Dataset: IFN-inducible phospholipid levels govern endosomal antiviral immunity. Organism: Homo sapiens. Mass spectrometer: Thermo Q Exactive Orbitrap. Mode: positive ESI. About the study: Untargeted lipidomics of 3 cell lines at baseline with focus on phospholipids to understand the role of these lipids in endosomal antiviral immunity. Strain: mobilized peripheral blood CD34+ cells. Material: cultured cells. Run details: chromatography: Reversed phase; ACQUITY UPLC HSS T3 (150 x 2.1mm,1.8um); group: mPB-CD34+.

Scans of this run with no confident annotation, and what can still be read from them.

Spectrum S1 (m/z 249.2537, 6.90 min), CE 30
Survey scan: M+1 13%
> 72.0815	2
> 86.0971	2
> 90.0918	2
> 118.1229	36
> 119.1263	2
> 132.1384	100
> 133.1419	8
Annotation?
Fragments with one fitting formula: 132.1384 C7H18NO+, 118.1229 C6H16NO+.

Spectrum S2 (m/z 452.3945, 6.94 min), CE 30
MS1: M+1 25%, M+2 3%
> 59.0613	18
> 89.0603	100
> 92.0762	8
> 128.9064	7
> 133.0861	68
> 151.0969	8 <C6H15O4+>
> 239.1488	31
> 270.1691	6
> 392.3991	7
Best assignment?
[M+NH4]+ of C24H50O6; probably CCCCCCCCCCCCCCOCCOCCOCCOCCOCCO or a near isomer. (p = 0.72).
Chance of each structure for C24H50O6 [M+NH4]+: CCCCCCCCCCCCCCOCCOCCOCCOCCOCCO, p=72% | other, p=28%

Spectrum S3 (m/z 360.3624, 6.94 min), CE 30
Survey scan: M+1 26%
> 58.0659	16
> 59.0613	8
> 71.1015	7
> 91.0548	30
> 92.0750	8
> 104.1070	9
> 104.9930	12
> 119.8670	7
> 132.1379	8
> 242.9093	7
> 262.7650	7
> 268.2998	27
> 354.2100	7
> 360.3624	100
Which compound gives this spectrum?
Composition C25H46N+; not identified further. A better scan would help confirm this.

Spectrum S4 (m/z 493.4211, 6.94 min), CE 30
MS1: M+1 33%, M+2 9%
> 59.0613	100 <C2H7N2+>
> 68.9255	9
> 89.0603	72
> 92.0785	15
> 92.8701	10
> 133.0858	51
> 177.1129	11
> 214.7955	10
> 283.1743	28
> 395.0322	10
Identity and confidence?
Best ion formula, uncertain: C26H57N2O6+. Another ion of the same compound would help confirm this. (p = 0.90)

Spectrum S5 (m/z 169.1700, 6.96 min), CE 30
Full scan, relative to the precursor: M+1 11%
> 70.0659	4 <C4H8N+ (loss of C6H13N)>
> 71.0863	20 <C5H11+ (loss of C5H10N2)>
> 72.0815	17 <C4H10N+ (loss of C6H11N)>
> 83.0862	7 <C6H11+ (loss of C4H10N2)>
> 84.0814	5 <C5H10N+ (loss of C5H11N)>
> 86.0970	19 <C5H12N+ (loss of C5H9N)>
> 89.0715	4
> 100.1125	18 <C6H14N+ (loss of C4H7N)>
> 110.0967	6 <C7H12N+ (loss of C3H9N)>
> 111.0920	19 <C6H11N2+ (loss of C4H10)>
> 123.1170	17 <C9H15+ (loss of CH6N2)>
> 141.1273	21
> 167.1541	6
> 169.1698	100 <C10H21N2+ precursor>
Which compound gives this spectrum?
Best ion formula, uncertain: C10H21N2+. (p = 0.56)

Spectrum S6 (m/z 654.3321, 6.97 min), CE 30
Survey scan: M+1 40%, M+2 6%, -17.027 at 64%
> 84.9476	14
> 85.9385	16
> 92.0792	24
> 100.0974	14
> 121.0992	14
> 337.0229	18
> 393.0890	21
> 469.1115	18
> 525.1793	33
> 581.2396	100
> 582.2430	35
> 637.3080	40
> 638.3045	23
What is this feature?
Best ion formula, uncertain: C33H54NO8P2+. A better scan would help confirm this.

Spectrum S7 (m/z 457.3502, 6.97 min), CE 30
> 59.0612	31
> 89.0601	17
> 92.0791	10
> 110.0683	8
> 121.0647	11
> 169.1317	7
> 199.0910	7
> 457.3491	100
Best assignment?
Fragments with one fitting formula: 89.0601 C4H9O2+, 59.0612 C2H7N2+.

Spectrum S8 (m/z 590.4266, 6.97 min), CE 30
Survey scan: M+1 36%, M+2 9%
> 71.0861	35 <C5H11+>
> 89.0603	100
> 92.0770	40
> 133.0858	44
> 218.7625	24
> 291.2310	43
> 354.3711	28
> 481.3559	31 <C28H49O6+>
> 518.1011	28
What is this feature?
[M+NH4]+ of C31H56O9; best candidate, uncertain: CCCCCCCCCc1ccc(OCCOCCOCCOCCOCCOCCOCCOCCO)cc1. A better scan would help confirm this. (p = 0.53).
Chance of each structure for C31H56O9 [M+NH4]+: CCCCCCCCCc1ccc(OCCOCCOCCOCCOCCOCCOCCOCCO)cc1, p=53% | other, p=47%
